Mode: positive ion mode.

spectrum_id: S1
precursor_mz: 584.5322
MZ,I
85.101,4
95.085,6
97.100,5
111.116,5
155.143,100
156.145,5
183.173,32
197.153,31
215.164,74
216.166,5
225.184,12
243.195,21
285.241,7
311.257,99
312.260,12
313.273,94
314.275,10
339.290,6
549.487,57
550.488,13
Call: Low-mass fragments fit 155.143 C10H19O+, 97.100 C7H13+, 95.085 C7H11+. Observed at 1173 s.

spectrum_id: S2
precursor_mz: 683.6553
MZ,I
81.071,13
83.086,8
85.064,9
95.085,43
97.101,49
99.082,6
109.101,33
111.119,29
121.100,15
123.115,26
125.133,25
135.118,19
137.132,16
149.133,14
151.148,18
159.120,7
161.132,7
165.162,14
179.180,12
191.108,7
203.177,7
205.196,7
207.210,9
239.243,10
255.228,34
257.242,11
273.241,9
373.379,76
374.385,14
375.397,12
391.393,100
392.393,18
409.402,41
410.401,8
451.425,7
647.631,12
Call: Low-mass fragments fit 151.148 C11H19+, 137.132 C10H17+, 125.133 C9H17+, 109.101 C8H13+, 97.101 C7H13+, 95.085 C7H11+. Observed at 1194 s.

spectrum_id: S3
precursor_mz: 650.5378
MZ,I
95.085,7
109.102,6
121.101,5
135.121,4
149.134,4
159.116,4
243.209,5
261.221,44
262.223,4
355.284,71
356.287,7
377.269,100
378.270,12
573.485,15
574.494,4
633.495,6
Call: The ion is C39H72NO6+. (p = 1.00). Observed at 1192 s.
Assigned peaks: 95.085 = C7H11+; 109.102 = C8H13+; 159.116 = C12H15+; 261.221 = C18H29O+; 355.284 = C21H39O4+; 573.485 = C37H65O4+ (loss of C2H7NO2)

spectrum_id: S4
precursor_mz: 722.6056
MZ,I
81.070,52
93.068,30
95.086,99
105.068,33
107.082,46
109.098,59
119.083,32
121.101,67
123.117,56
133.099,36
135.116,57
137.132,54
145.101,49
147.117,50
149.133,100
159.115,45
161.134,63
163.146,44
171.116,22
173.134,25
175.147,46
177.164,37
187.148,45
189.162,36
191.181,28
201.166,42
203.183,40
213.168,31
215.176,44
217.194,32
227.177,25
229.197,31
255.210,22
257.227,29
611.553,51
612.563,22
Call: Low-mass fragments fit 171.116 C13H15+, 147.117 C11H15+, 145.101 C11H13+, 137.132 C10H17+, 107.082 C3H11N2O2+, 95.086 C7H11+, 81.070 C6H9+. Observed at 1189 s.

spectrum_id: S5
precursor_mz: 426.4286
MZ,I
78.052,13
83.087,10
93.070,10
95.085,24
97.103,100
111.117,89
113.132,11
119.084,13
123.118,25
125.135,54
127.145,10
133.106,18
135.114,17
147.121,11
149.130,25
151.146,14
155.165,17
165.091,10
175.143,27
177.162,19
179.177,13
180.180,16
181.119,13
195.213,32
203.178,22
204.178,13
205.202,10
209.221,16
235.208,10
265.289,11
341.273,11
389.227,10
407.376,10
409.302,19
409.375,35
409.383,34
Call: Low-mass fragments fit 113.132 C8H17+, 111.117 C8H15+, 93.070 C7H9+. Observed at 1197 s.

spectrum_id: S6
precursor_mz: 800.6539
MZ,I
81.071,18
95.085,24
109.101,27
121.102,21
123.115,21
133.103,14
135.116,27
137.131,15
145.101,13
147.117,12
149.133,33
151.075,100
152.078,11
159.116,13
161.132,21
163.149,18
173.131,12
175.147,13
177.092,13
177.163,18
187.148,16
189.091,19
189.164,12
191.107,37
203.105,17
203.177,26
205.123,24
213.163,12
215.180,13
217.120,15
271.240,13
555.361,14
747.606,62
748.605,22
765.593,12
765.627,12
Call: Likely formula C53H82O4 ([M+NH4]+, ion C53H86NO4+). (p = 0.79). Observed at 1178 s.
Assigned peaks: 95.085 = C7H11+; 109.101 = C8H13+; 137.131 = C10H17+; 145.101 = C11H13+; 147.117 = C11H15+; 151.075 = C9H11O2+; 159.116 = C12H15+; 175.147 = C13H19+; 177.163 = C13H21+; 187.148 = C14H19+; 189.091 = C12H13O2+; 189.164 = C14H21+; 191.107 = C12H15O2+; 205.123 = C13H17O2+; 213.163 = C16H21+; 747.606 = C53H79O2+ (loss of 2 H2O + NH3)

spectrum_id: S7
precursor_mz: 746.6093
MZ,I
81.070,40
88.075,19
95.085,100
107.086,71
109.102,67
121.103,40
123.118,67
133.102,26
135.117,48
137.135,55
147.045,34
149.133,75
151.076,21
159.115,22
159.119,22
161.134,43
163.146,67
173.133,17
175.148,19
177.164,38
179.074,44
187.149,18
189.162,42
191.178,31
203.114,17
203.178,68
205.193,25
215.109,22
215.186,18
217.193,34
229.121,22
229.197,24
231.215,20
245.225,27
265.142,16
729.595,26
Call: Low-mass fragments fit 107.086 C8H11+, 88.075 C4H10NO+, 81.070 C6H9+. Observed at 1199 s.

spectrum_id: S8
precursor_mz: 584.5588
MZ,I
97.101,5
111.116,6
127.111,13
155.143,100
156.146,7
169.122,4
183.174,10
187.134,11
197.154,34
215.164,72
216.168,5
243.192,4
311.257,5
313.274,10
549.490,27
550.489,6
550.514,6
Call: Low-mass fragments fit 155.143 C10H19O+, 127.111 C8H15O+. Ranked ion formulas (unconfirmed): C36H74NO4+, score 0.36. Observed at 1188 s.

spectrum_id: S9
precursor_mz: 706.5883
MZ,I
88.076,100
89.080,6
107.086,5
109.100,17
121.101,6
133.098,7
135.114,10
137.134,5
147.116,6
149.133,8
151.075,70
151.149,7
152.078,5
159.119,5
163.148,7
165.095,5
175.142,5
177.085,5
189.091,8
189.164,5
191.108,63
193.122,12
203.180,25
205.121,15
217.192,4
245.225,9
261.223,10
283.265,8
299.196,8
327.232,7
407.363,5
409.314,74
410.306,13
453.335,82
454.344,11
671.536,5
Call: Low-mass fragments fit 163.148 C12H19+, 147.116 C11H15+, 109.100 C8H13+, 107.086 C8H11+. Observed at 1193 s.

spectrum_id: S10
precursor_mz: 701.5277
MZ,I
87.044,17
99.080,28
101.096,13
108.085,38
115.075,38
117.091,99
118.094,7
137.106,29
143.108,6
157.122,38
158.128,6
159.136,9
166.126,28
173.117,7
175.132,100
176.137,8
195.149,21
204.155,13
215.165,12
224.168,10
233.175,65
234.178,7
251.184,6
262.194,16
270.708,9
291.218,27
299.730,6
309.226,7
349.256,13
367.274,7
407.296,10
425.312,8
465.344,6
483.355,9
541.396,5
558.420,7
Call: Low-mass fragments fit 173.117 C9H17O3+, 157.122 C9H17O2+, 137.106 C8H13N2+, 117.091 C6H13O2+, 115.075 C6H11O2+, 101.096 C6H13O+, 99.080 C6H11O+, 87.044 C4H7O2+. Observed at 1190 s.

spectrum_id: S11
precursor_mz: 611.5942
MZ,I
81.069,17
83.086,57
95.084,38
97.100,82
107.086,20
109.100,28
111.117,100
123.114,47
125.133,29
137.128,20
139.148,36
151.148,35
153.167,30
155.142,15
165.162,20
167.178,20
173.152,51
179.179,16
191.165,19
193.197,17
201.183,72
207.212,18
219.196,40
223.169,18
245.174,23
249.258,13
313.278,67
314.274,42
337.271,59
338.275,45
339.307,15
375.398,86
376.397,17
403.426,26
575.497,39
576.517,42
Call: Low-mass fragments fit 151.148 C11H19+, 139.148 C10H19+, 107.086 C8H11+, 81.069 C6H9+. Observed at 1202 s.

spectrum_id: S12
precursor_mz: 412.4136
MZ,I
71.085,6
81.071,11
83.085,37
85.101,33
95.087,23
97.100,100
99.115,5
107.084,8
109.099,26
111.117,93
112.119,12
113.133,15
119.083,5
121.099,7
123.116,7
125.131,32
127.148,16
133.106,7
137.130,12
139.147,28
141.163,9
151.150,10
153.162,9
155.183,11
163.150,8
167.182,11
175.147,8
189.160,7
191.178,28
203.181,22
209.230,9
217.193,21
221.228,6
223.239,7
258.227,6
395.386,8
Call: Ranked ion formulas (unconfirmed): C26H54NO2+, score 0.63. The first would be C26H53NO2 as [M+H]+. If C26H54NO2+: peaks explained: 175.147 C13H19+, 141.163 C10H21+, 139.147 C10H19+, 127.148 C9H19+, 113.133 C8H17+, 111.117 C8H15+, 107.084 C8H11+, 97.100 C7H13+, 85.101 C6H13+, 83.085 C6H11+, 71.085 C5H11+. Observed at 1155 s.

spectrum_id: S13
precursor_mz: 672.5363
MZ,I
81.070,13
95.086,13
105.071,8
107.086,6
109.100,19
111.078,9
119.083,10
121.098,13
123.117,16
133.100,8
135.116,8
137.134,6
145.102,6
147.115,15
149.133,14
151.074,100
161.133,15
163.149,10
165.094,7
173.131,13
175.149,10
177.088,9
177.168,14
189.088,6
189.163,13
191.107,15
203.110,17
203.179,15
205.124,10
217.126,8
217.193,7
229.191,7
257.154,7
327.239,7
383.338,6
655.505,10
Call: Low-mass fragments fit 107.086 C8H11+, 81.070 C6H9+. Observed at 1172 s.

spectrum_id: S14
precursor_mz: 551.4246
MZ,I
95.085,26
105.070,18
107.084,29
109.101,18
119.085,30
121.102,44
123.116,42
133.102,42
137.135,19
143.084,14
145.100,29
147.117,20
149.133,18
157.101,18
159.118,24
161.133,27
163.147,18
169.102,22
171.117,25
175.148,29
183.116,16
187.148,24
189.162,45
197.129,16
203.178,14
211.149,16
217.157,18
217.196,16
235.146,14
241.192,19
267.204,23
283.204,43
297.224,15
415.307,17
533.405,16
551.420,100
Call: Low-mass fragments fit 163.147 C12H19+, 157.101 C12H13+, 145.100 C11H13+, 119.085 C9H11+, 109.101 C8H13+, 105.070 C8H9+, 95.085 C7H11+. Observed at 1155 s.

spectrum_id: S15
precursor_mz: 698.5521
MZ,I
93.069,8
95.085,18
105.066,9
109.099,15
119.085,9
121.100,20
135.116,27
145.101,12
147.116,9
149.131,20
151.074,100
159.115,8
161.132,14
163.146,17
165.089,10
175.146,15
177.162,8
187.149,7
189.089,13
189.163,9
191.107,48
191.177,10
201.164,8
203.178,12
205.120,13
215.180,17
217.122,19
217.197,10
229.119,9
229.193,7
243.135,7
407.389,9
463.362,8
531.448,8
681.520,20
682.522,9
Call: Low-mass fragments fit 145.101 C11H13+, 119.085 C9H11+, 95.085 C7H11+. Observed at 1184 s.

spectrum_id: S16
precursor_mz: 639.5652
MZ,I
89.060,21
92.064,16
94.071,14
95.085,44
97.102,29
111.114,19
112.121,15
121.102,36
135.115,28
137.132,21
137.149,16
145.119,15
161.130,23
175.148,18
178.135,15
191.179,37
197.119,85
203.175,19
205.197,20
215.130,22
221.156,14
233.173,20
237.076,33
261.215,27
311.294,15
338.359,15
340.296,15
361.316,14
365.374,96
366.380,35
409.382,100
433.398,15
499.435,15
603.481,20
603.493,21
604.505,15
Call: Ion formula probably C38H75N2O5+. Another ion of the same compound would help confirm this. Observed at 1157 s.

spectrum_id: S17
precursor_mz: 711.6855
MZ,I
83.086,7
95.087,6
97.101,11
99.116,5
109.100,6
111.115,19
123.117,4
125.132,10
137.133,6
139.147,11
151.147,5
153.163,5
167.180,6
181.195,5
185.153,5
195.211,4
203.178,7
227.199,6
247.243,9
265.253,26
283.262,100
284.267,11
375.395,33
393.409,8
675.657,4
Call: Low-mass fragments fit 153.163 C11H21+, 151.147 C11H19+, 125.132 C9H17+, 97.101 C7H13+, 83.086 C6H11+. Observed at 1176 s.

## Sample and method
Organism: Euphorbia hirta
MS platform: Maxis II q-TOF
Preparation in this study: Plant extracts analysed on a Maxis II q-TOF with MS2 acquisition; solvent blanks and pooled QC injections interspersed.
Data set: Various plant parts
Tags: Euphorbia, LC-MS
